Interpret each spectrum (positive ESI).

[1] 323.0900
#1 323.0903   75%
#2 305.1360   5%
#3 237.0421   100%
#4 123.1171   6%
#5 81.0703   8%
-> By mass alone: 123.1171 C9H15+, 81.0703 C6H9+. tR 505 s.

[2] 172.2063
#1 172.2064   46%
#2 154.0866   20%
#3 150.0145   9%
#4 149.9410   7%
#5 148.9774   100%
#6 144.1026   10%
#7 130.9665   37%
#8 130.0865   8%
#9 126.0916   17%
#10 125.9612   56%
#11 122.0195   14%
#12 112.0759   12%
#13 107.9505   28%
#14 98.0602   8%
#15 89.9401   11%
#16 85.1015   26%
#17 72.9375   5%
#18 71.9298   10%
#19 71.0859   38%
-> Tentative composition C11H26N+. Much of the strong signal is not assigned to this ion. tR 548 s.

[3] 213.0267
#1 213.0268   100% <C7H9N4S2+ (precursor)>
#2 169.0546   49% <C6H9N4S+>
#3 168.1020   2%
#4 154.0435   2% <C6H8N3S+>
#5 144.9892   4% <C4H5N2S2+>
#6 110.0717   4% <C5H8N3+>
#7 101.0170   3% <C3H5N2S+>
#8 88.0759   3%
#9 88.0218   18% <C3H6NS+>
#10 86.0061   30% <C3H4NS+>
-> [M+H]+ of C7H8N4S2; a weak lead is S=C1SC2=NCCN2C2=NCCN12 or something close to it. tR 550 s.
Ranked candidates for C7H8N4S2 [M+H]+: 0.36 S=C1SC2=NCCN2C2=NCCN12 | 0.22 S=C1N2CCN=C2SC2=NCCN12 | 0.42 not listed

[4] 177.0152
#1 159.1172   7%
#2 145.0286   10%
#3 131.0854   4%
#4 129.0119   100% <C4H5N2OS+>
#5 117.0333   5%
#6 107.0857   4%
#7 101.0170   8% <C3H5N2S+>
#8 93.0700   5%
#9 91.0544   5%
#10 86.0061   42% <C3H4NS+>
#11 70.0292   7% <C3H4NO+>
-> Tentative composition C5H9N2OS2+. tR 567 s.

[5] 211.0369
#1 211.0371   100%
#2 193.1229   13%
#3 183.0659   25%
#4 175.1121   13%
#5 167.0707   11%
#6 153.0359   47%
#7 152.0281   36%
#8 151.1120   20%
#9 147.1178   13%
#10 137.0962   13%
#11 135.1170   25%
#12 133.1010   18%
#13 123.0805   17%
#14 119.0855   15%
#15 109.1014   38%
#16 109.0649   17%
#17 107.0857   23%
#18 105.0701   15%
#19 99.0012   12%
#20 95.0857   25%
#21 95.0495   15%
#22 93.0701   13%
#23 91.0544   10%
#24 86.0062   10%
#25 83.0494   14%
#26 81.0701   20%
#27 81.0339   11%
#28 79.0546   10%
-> By mass alone: 91.0544 C7H7+, 83.0494 C5H7O+, 81.0339 C5H5O+. Possible markers: 91.0544 (benzyl or tropylium). tR 579 s.

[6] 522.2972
#1 504.2867   100% <C30H38N3O4+>
#2 462.2654   62% <C29H36NO4+>
#3 447.3505   5%
#4 445.2379   19% <C29H33O4+>
#5 378.1693   8% <C23H24NO4+>
#6 361.1441   7% <C23H21O4+>
#7 337.2742   98%
#8 325.1443   5% <C20H21O4+>
#9 311.1280   6% <C19H19O4+>
#10 309.1127   10% <C19H17O4+>
#11 263.2374   6% <C18H31O+>
#12 184.0737   25% <C9H12O4+•>
#13 112.0871   5% <C5H10N3+>
#14 109.1013   11% <C8H13+>
#15 107.0857   6% <C8H11+>
#16 106.0501   7% <C3H8NO3+>
#17 105.0697   4% <C8H9+>
#18 98.9844   9%
#19 95.0857   25% <C7H11+>
#20 93.0702   6% <C7H9+>
#21 88.0397   14% <C3H6NO2+>
#22 86.0967   8% <C5H12N+>
#23 83.0858   6% <C6H11+>
#24 81.0702   26% <C6H9+>
#25 79.0546   6% <C6H7+>
-> Ion C30H40N3O5+, likely [M+H]+ of C30H39N3O5; structure open. Likely class: Steroids and steroid derivatives. tR 596 s.
Ranked candidates for C30H39N3O5 [M+H]+: 0.39 CC1(O)CCC2C(CCC3C2CCC2(C)C(C(=O)Cn4cnn(-c5ccc6c(c5)OCO6)c4=O)CCC32)C1 | 0.61 not listed

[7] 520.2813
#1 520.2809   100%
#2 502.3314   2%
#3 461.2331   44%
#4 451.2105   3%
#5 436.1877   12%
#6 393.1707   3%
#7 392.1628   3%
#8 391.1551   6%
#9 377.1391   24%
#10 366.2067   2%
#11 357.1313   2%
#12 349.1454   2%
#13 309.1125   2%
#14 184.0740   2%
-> Formula candidates: C30H38N3O5+ (score 0.15, explains 93%). tR 608 s.

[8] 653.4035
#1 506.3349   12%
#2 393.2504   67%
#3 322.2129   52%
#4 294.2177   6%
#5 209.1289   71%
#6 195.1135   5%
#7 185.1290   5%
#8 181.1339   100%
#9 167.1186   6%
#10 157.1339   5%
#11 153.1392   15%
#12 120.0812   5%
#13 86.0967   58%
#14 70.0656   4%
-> By mass alone: 167.1186 C9H15N2O+, 153.1392 C9H17N2+, 120.0812 C8H10N+, 86.0967 C5H12N+. Possible markers: 86.0967 (leucine or isoleucine immonium). tR 661 s.

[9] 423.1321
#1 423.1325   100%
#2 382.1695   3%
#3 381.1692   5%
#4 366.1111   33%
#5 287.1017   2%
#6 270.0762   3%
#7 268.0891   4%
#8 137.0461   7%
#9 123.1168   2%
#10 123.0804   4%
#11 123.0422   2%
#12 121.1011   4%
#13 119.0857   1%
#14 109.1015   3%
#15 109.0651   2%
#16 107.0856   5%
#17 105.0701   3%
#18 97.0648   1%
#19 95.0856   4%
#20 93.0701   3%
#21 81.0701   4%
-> By mass alone: 137.0461 C5H5N4O+, 123.1168 C9H15+, 121.1011 C9H13+, 109.1015 C8H13+, 109.0651 C7H9O+, 107.0856 C8H11+, 105.0701 C8H9+, 95.0856 C7H11+, 93.0701 C7H9+, 81.0701 C6H9+. tR 662 s.

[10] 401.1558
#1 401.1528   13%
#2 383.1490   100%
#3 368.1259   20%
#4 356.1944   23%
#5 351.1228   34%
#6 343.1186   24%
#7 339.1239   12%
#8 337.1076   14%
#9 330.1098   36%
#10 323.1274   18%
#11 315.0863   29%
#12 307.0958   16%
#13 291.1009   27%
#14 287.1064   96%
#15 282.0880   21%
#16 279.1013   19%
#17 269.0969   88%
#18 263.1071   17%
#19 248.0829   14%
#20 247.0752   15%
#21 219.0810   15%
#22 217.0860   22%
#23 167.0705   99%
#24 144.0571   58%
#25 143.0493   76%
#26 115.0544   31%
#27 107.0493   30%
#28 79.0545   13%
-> Formula candidates: C20H26NaO7+ (score 0.29, explains 77%). By mass alone: 115.0544 C9H7+, 107.0493 C7H7O+, 79.0545 C6H7+. tR 676 s.

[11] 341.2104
#1 341.2096   100% <C20H30NaO3+ (precursor)>
#2 295.2283   18%
#3 277.2166   32% <C18H29O2+>
#4 259.2064   10% <C18H27O+>
#5 209.0794   9%
#6 149.1326   9% <C11H17+>
#7 147.1169   10% <C11H15+>
#8 145.1013   9% <C11H13+>
#9 139.1120   19% <C9H15O+>
#10 137.0966   16% <C9H13O+>
#11 135.1172   20% <C10H15+>
#12 133.1016   13% <C10H13+>
#13 125.0964   12% <C8H13O+>
#14 123.0807   11% <C8H11O+>
#15 121.1014   40% <C9H13+>
#16 119.0858   17% <C9H11+>
#17 109.1014   33% <C8H13+>
#18 109.0650   8% <C7H9O+>
#19 107.0857   23% <C8H11+>
#20 105.0702   12% <C8H9+>
#21 97.1013   16% <C7H13+>
#22 97.0651   10% <C6H9O+>
#23 95.0857   34% <C7H11+>
#24 93.0701   41% <C7H9+>
#25 91.0545   12% <C7H7+>
#26 83.0858   10% <C6H11+>
#27 81.0702   45% <C6H9+>
#28 79.0546   24% <C6H7+>
-> Ion C20H30NaO3+, likely [M+Na]+ of C20H30O3; structure open. tR 727 s.

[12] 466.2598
#1 466.2598   100% <C28H36NO5+ (precursor)>
#2 448.2495   99% <C28H34NO4+>
#3 409.2029   7% <C25H29O5+>
#4 390.1713   5%
#5 389.1746   10% <C25H25O4+>
#6 370.1660   5% <C21H24NO5+>
#7 342.1348   5% <C19H20NO5+>
#8 325.2739   36%
#9 314.1383   6% <C18H20NO4+>
#10 313.1080   4% <C18H17O5+>
#11 302.1020   7% <C16H16NO5+>
#12 121.1016   4% <C9H13+>
#13 109.1015   4% <C8H13+>
#14 95.0859   7% <C7H11+>
#15 93.0702   5% <C7H9+>
#16 83.0857   6% <C6H11+>
#17 81.0701   8% <C6H9+>
-> Tentative composition C28H36NO5+. tR 734 s.

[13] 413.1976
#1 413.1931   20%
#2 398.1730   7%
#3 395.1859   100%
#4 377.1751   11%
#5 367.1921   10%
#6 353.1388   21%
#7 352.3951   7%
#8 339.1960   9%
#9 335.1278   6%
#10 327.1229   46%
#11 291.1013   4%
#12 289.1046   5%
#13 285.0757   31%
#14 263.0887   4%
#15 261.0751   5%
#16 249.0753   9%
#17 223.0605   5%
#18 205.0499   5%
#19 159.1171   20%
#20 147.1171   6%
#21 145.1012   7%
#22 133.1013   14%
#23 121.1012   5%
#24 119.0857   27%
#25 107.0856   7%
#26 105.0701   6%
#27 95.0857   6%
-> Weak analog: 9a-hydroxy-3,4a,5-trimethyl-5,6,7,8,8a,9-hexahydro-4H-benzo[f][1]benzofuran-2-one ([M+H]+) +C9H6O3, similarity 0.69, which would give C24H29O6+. Formula candidates: C24H29O6+ (score 0.87, explains 96%). If C24H29O6+: assigned ions: 395.1859 C24H27O5+, 377.1751 C24H25O4+, 367.1921 C23H27O4+, 353.1388 C21H21O5+, 339.1960 C22H27O3+, 335.1278 C21H19O4+, 327.1229 C19H19O5+, 285.0757 C16H13O5+, 261.0751 C14H13O5+, 249.0753 C13H13O5+, 223.0605 C11H11O5+, 205.0499 C11H9O4+, 159.1171 C12H15+, 147.1171 C11H15+, 145.1012 C11H13+, 133.1013 C10H13+, 121.1012 C9H13+, 119.0857 C9H11+, 107.0856 C8H11+, 105.0701 C8H9+, 95.0857 C7H11+. Precursor loses CH2O2 to 367.1921. tR 737 s.

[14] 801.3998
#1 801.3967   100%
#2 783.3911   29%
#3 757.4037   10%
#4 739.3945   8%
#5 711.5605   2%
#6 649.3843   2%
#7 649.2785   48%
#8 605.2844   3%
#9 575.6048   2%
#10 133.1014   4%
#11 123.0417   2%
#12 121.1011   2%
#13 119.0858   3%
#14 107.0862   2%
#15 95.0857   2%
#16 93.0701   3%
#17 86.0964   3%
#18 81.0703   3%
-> Precursor loses H2O to 783.3911. By mass alone: 133.1014 C10H13+, 119.0858 C9H11+, 95.0857 C7H11+, 93.0701 C7H9+, 86.0964 C5H12N+, 81.0703 C6H9+. tR 756 s.

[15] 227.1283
#1 185.1328   4%
#2 171.1175   7%
#3 165.0914   11% <C10H13O2+>
#4 157.1015   6%
#5 143.0855   4% <C11H11+>
#6 139.0753   5% <C8H11O2+>
#7 123.0806   14% <C8H11O+>
#8 121.1012   6% <C9H13+>
#9 121.0650   100% <C8H9O+>
#10 109.0651   6% <C7H9O+>
#11 107.0856   5% <C8H11+>
#12 103.0543   8% <C8H7+>
#13 100.1123   4%
#14 95.0856   4% <C7H11+>
#15 95.0494   22% <C6H7O+>
#16 93.0701   33% <C7H9+>
#17 91.0544   11% <C7H7+>
#18 90.9768   9%
#19 89.0599   20% <C4H9O2+>
#20 83.0858   5% <C6H11+>
-> [M+H]+ of C12H18O4; best candidate, uncertain: 2-[2-(2-phenoxyethoxy)ethoxy]ethanol, OCCOCCOCCOc1ccccc1. tR 781 s.
Ranked candidates for C12H18O4 [M+H]+: 0.55 2-[2-(2-phenoxyethoxy)ethoxy]ethanol, OCCOCCOCCOc1ccccc1 | 0.05 2-[1-(2-phenoxyethoxy)ethoxy]ethanol, CC(OCCO)OCCOc1ccccc1 | 0.40 not listed

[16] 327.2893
#1 309.2204   44%
#2 263.2374   20% <C18H31O+>
#3 245.2269   24% <C18H29+>
#4 185.0970   19%
#5 147.1172   34% <C11H15+>
#6 141.1275   21% <C9H17O+>
#7 137.0966   19% <C9H13O+>
#8 137.0580   27%
#9 135.1171   22% <C10H15+>
#10 133.1012   33% <C10H13+>
#11 131.0856   21% <C10H11+>
#12 123.1169   34% <C9H15+>
#13 123.0807   23% <C8H11O+>
#14 123.0418   47%
#15 121.1013   33% <C9H13+>
#16 119.0857   40% <C9H11+>
#17 111.1170   20% <C8H15+>
#18 109.1015   66% <C8H13+>
#19 107.0856   39% <C8H11+>
#20 105.0699   31% <C8H9+>
#21 97.1014   52% <C7H13+>
#22 97.0651   19% <C6H9O+>
#23 95.0857   100% <C7H11+>
#24 93.0701   33% <C7H9+>
#25 83.0858   47% <C6H11+>
#26 81.0702   94% <C6H9+>
#27 79.0546   20% <C6H7+>
#28 71.0859   59% <C5H11+>
-> Tentative composition C20H39O3+. tR 800 s.

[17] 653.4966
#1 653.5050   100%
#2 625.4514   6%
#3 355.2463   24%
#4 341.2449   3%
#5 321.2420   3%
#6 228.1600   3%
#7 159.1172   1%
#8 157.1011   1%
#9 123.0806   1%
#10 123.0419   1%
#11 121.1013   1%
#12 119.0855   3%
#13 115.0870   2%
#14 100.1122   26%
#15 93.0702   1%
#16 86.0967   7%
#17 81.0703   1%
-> By mass alone: 119.0855 C9H11+, 115.0870 C5H11N2O+, 100.1122 C6H14N+, 93.0702 C7H9+, 86.0967 C5H12N+, 81.0703 C6H9+. Possible markers: 86.0967 (leucine or isoleucine immonium). tR 804 s.

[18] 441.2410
#1 441.2398   100% <C23H38O6P+ (precursor)>
#2 426.2206   24%
#3 398.1127   10%
#4 217.1598   11% <C15H21O+>
#5 173.1324   13% <C13H17+>
#6 161.1333   15% <C12H17+>
#7 159.1174   12% <C12H15+>
#8 147.1176   16% <C11H15+>
#9 145.1015   13% <C11H13+>
#10 137.0579   10%
#11 135.1174   20% <C10H15+>
#12 135.0808   11% <C9H11O+>
#13 133.1013   23% <C10H13+>
#14 123.1172   17% <C9H15+>
#15 123.0808   13% <C8H11O+>
#16 123.0419   23%
#17 121.1014   27% <C9H13+>
#18 121.0648   16% <C8H9O+>
#19 119.0858   25% <C9H11+>
#20 109.1016   30% <C8H13+>
#21 107.0857   44% <C8H11+>
#22 105.0700   22% <C8H9+>
#23 97.0651   11% <C6H9O+>
#24 95.0856   40% <C7H11+>
#25 93.0701   25% <C7H9+>
#26 91.0545   14% <C7H7+>
#27 83.0858   18% <C6H11+>
#28 81.0702   35% <C6H9+>
-> Tentative composition C23H38O6P+. Another ion of the same compound would help confirm this. tR 805 s.

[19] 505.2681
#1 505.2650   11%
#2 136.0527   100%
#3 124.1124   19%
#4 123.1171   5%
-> Formula candidates: C23H42N2O8P+ (score 0.37, explains 95%). By mass alone: 124.1124 C8H14N+, 123.1171 C9H15+. tR 808 s.

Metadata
Study organism: Solanum lycopersicum
Acquired on: Q Exactive
Method: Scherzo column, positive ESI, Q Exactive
Material: soil
Extract: methanol-water (1:1)
Title: Tomato Endophyte Positive Mode
MassIVE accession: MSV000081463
